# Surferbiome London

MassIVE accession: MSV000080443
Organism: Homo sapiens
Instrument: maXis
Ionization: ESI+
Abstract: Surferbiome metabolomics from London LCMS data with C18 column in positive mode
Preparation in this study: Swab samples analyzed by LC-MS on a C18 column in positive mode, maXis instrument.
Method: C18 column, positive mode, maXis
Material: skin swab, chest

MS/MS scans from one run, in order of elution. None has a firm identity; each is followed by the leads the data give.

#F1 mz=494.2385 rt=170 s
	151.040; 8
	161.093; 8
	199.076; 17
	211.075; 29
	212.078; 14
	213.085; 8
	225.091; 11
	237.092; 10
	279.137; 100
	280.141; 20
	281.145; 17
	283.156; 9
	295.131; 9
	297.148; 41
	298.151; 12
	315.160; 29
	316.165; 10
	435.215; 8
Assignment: Composition C25H36NO9+; not identified further. This scan alone may not settle the call.

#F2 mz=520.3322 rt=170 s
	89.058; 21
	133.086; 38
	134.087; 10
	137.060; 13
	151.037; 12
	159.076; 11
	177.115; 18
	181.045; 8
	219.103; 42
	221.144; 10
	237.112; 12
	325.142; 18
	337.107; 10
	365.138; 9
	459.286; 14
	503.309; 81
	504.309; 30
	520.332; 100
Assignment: Composition C22H50NO12+; not identified further. This scan alone may not settle the call.

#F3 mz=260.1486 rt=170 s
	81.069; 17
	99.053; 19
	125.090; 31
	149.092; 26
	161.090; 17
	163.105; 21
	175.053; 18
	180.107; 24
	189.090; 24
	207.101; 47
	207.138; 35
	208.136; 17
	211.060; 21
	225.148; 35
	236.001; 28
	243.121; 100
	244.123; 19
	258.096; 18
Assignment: Best ion formula, uncertain: C12H22NO5+. Much of the strong signal is not assigned to this ion.

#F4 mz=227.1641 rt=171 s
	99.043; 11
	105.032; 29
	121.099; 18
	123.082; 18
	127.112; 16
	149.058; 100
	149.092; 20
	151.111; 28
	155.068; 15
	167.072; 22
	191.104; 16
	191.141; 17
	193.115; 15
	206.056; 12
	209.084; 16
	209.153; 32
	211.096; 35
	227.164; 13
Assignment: Best ion formula, uncertain: C13H23O3+. Much of the strong signal is not assigned to this ion.

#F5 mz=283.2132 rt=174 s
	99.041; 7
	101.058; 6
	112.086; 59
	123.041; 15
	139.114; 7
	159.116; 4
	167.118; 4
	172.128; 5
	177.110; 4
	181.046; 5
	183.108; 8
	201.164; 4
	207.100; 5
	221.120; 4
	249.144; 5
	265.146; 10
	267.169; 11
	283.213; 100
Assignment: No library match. Formula: undetermined. Fragments with one fitting formula: 167.118 C9H15N2O+, 159.116 C12H15+, 112.086 C5H10N3+.

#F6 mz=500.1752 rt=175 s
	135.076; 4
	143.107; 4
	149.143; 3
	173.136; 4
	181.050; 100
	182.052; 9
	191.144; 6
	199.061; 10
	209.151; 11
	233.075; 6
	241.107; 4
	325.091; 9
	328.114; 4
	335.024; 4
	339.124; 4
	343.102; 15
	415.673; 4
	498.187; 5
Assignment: Composition C22H30NO12+; not identified further. This scan alone may not settle the call.

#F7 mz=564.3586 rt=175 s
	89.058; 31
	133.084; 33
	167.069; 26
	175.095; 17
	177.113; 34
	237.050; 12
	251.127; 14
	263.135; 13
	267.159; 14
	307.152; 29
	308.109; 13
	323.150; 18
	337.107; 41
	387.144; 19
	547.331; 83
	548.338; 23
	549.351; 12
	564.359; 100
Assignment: [M+NH4]+ of C24H50O13; a weak lead is dodecaethylene glycol, OCCOCCOCCOCCOCCOCCOCCOCCOCCOCCOCCOCCO or something close to it. (p = 0.57).
Structure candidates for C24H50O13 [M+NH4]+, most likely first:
  dodecaethylene glycol, OCCOCCOCCOCCOCCOCCOCCOCCOCCOCCOCCOCCO: 0.43
  something else: 0.57

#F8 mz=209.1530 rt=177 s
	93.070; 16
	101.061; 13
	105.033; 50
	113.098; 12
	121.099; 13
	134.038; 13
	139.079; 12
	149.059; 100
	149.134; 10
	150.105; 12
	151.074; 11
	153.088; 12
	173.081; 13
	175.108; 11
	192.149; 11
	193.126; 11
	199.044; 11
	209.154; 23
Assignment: Best ion formula, uncertain: C13H21O2+. Much of the strong signal is not assigned to this ion.

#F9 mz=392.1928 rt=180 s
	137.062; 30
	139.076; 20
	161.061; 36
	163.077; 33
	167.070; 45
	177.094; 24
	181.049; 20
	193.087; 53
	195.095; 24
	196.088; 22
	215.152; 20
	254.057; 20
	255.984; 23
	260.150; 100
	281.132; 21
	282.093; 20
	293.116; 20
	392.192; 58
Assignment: Composition C18H26N5O5+; not identified further. This scan alone may not settle the call.

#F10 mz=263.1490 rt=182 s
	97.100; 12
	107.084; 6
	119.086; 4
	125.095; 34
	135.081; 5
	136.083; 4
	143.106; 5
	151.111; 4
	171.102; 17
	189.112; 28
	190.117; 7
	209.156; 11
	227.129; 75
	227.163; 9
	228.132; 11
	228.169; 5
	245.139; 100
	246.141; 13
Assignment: Probably MG 9:1;O2, C12H22O6, as [M+H]+. (p = 0.75)

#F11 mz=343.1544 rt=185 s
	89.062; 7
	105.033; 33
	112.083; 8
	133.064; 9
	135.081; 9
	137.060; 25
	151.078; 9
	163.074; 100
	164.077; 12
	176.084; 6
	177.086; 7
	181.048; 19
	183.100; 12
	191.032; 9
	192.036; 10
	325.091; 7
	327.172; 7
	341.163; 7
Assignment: [M+H]+ of C20H22O5; a weak lead is Di(propylene glycol) dibenzoate, CC(COCC(C)OC(=O)c1ccccc1)OC(=O)c1ccccc1 or something close to it. (p = 0.66).
Structure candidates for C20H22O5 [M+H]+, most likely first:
  Di(propylene glycol) dibenzoate, CC(COCC(C)OC(=O)c1ccccc1)OC(=O)c1ccccc1: 0.43
  3-(3-benzoyloxypropoxy)propyl benzoate, O=C(OCCCOCCCOC(=O)c1ccccc1)c1ccccc1: 0.07
  2-(2-benzoyloxypropoxy)propyl benzoate, CC(COC(=O)c1ccccc1)OCC(C)OC(=O)c1ccccc1: 0.05
  something else: 0.45

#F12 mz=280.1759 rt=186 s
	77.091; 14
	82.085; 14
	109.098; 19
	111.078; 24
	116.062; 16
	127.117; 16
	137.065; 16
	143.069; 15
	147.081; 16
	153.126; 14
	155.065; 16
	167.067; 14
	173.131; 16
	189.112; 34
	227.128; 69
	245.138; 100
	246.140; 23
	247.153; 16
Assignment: Best ion formula, uncertain: C12H26NO6+. This scan alone may not settle the call. Much of the strong signal is not assigned to this ion.

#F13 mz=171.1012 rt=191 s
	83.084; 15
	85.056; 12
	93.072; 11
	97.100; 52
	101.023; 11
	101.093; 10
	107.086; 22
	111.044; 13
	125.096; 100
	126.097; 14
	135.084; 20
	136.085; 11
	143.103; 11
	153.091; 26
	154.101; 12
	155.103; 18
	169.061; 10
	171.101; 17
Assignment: Composition C9H15O3+; not identified further. This scan alone may not settle the call. (p = 0.98).
Structure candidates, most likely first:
  Azelaic acid, O=C(O)CCCCCCCC(=O)O as [M+H-H2O]+: 0.05
  CC(=O)C1CC(C(=O)O)C1(C)C as [M+H]+: 0.05
  3,5-diethyloxane-2,6-dione, CCC1CC(CC)C(=O)OC1=O as [M+H]+: 0.03
  something else: 0.87

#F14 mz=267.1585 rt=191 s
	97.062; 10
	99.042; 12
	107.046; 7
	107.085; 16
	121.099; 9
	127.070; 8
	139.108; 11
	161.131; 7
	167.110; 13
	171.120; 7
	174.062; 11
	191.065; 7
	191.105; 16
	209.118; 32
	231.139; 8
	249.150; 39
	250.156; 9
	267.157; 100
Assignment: Best ion formula, uncertain: C15H23O4+.

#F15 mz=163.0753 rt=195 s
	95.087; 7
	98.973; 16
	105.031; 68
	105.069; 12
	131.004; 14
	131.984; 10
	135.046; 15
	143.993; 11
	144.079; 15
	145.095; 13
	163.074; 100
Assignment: Best ion formula, uncertain: C10H11O2+. This scan alone may not settle the call. Much of the strong signal is not assigned to this ion.

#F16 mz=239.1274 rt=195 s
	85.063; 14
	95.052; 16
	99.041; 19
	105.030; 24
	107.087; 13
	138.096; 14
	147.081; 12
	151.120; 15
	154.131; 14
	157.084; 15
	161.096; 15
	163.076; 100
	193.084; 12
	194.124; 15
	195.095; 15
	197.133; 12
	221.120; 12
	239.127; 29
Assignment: Composition C13H19O4+; not identified further. This scan alone may not settle the call.

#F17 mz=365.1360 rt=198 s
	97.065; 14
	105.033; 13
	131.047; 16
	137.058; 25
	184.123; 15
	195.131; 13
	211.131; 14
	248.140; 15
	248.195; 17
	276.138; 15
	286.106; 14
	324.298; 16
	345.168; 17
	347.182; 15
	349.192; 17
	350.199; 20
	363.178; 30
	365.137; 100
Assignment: Best ion formula, uncertain: C20H22NaO5+. Another ion of the same compound would help confirm this.

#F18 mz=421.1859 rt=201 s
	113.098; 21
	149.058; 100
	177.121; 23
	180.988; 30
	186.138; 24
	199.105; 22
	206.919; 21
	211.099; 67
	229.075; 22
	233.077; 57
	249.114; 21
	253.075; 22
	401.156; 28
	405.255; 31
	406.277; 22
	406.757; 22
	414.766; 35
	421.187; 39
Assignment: Best ion formula, uncertain: C22H29O8+. This scan alone may not settle the call. Much of the strong signal is not assigned to this ion.

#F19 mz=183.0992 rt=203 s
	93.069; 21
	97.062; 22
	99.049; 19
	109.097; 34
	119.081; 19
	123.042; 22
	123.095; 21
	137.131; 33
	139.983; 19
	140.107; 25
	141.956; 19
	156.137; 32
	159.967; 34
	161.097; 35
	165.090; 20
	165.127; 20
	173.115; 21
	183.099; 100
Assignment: Best ion formula, uncertain: C6H11N6O+. This scan alone may not settle the call. Much of the strong signal is not assigned to this ion.

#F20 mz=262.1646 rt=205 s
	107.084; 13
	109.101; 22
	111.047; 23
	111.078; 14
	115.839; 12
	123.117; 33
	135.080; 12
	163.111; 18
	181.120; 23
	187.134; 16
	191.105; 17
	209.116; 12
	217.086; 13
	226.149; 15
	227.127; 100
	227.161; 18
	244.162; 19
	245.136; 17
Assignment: Best ion formula, uncertain: C12H24NO5+.

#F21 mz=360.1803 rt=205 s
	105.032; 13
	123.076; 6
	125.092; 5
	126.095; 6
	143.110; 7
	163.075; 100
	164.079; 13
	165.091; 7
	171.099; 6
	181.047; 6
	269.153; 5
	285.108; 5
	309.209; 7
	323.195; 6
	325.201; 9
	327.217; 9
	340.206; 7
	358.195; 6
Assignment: Best ion formula, uncertain: C20H26NO5+. (p = 0.81)

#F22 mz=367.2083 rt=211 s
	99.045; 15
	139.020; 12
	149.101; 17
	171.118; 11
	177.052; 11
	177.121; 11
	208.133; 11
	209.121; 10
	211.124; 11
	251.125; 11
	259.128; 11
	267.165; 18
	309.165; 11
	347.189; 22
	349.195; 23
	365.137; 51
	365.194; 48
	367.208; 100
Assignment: Best ion formula, uncertain: C18H32NaO6+. This scan alone may not settle the call.

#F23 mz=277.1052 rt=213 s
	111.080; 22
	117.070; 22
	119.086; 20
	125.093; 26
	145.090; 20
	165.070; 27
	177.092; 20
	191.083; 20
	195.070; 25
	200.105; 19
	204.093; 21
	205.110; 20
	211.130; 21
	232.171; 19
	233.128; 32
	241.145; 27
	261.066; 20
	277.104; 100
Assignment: Best ion formula, uncertain: C13H18NaO5+. Another ion of the same compound would help confirm this. Much of the strong signal is not assigned to this ion.

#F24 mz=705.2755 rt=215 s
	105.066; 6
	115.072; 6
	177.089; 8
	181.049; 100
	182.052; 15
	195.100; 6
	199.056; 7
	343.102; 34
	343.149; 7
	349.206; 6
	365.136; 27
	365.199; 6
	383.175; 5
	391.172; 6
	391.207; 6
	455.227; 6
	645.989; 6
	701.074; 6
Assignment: Likely formula C35H44O15 ([M+H]+, ion C35H45O15+). Class: Lignan glycosides. This scan alone may not settle the call. (p = 0.91).
Structure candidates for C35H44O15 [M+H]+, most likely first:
  COc1cc(CC(CO)C(CO)Cc2ccc(OC3OC(COC(=O)c4cc(OC)c(O)c(OC)c4)C(O)C(O)C3O)c(OC)c2)ccc1O (in silico): 0.14
  something else: 0.86

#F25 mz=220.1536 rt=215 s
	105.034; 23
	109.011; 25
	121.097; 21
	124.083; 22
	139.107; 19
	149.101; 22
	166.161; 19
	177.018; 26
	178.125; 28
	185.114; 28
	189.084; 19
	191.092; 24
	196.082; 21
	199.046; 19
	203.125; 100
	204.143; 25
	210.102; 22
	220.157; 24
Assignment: Composition C10H22NO4+; not identified further. This scan alone may not settle the call. Much of the strong signal is not assigned to this ion.
